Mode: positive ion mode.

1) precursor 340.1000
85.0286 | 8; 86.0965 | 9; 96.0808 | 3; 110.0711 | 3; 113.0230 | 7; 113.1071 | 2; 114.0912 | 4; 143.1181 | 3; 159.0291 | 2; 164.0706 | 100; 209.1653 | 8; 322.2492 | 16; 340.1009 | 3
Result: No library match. No formula scored well. Fragments with one fitting formula: 113.0230 C5H5O3+, 86.0965 C5H12N+, 85.0286 C4H5O2+. It comes off at 2.4 min.

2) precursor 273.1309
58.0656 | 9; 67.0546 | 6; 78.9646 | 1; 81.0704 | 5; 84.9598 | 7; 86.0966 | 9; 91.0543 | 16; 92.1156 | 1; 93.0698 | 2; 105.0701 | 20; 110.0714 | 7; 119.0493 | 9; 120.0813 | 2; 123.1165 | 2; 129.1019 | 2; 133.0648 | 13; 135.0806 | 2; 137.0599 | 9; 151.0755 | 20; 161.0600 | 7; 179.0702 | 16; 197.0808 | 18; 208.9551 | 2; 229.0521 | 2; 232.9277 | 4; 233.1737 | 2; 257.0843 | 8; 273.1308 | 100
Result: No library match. No formula scored well. Fragments with one fitting formula: 135.0806 C9H11O+, 123.1165 C9H15+, 120.0813 C8H10N+, 110.0714 C5H8N3+, 105.0701 C8H9+, 93.0698 C7H9+, 91.0543 C7H7+, 86.0966 C5H12N+, 81.0704 C6H9+, 67.0546 C5H7+, 58.0656 C3H8N+. It comes off at 2.3 min.

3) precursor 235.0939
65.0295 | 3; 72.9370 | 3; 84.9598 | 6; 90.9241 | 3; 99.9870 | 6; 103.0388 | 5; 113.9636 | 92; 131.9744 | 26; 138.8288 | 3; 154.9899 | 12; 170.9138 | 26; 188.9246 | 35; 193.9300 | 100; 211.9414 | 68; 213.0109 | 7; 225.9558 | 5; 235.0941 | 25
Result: Likely inorganic or metal-containing ion. Confidence 0.80. It comes off at 2.3 min.

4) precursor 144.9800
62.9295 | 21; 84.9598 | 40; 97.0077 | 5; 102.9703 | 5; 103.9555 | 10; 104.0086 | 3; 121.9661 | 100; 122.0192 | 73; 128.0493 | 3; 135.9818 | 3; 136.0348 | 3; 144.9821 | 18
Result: Likely inorganic or metal-containing ion. Confidence 0.80. It comes off at 2.4 min.

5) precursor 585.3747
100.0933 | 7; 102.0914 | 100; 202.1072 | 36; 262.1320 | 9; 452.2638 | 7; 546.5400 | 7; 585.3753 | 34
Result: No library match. Ranked ion formulas (unconfirmed): C30H53N2O9+ (score 0.23, explains 81%). Fragments with one fitting formula: 102.0914 C5H12NO+. It comes off at 2.3 min.

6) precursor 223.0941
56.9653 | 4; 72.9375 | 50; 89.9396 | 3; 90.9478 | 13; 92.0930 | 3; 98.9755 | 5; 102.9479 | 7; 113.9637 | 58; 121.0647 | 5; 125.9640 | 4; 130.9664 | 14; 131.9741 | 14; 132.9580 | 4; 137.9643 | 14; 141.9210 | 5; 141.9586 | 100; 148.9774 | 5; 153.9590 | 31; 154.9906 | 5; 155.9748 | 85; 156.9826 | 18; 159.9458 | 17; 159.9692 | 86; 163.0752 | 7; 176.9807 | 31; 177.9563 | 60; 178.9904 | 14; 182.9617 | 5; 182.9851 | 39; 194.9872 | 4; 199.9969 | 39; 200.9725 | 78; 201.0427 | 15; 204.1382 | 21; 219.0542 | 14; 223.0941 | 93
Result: Likely inorganic or metal-containing ion. Confidence 0.80. It comes off at 2.4 min.

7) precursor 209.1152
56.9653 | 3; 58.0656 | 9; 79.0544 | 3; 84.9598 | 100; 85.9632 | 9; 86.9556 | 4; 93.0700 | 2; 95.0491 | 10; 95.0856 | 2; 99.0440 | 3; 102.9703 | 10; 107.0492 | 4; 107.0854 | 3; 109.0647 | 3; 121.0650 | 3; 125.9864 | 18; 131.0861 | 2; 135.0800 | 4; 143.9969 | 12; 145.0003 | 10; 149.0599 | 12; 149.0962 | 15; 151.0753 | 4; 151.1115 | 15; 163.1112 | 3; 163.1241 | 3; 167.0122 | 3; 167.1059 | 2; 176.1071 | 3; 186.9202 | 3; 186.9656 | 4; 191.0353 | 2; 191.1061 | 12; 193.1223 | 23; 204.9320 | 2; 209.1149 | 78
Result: Ion formula probably C10H18NaO3+. This spectrum alone may not be enough to confirm it. Some main peaks are unassigned, so the spectrum may be mixed. It comes off at 2.4 min.

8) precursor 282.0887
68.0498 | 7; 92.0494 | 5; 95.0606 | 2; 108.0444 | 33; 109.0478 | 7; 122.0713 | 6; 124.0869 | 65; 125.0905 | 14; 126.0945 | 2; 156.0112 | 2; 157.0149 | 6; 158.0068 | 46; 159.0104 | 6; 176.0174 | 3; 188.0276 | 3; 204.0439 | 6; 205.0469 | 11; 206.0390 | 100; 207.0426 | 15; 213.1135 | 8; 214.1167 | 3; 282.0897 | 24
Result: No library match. No formula scored well. Fragments with one fitting formula: 124.0869 C6H10N3+, 122.0713 C6H8N3+, 108.0444 C6H6NO+, 68.0498 C4H6N+. It comes off at 2.4 min.

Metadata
Source: Mus musculus
MS platform: Q Exactive
Sample metadata: material: serum; method: C18 reverse phase, positive mode, Q Exactive; treatment: sleep deprivation; strain: C57BL/6N; extract: methanol-water (4:1)
Dataset: ONR Primary - plasma
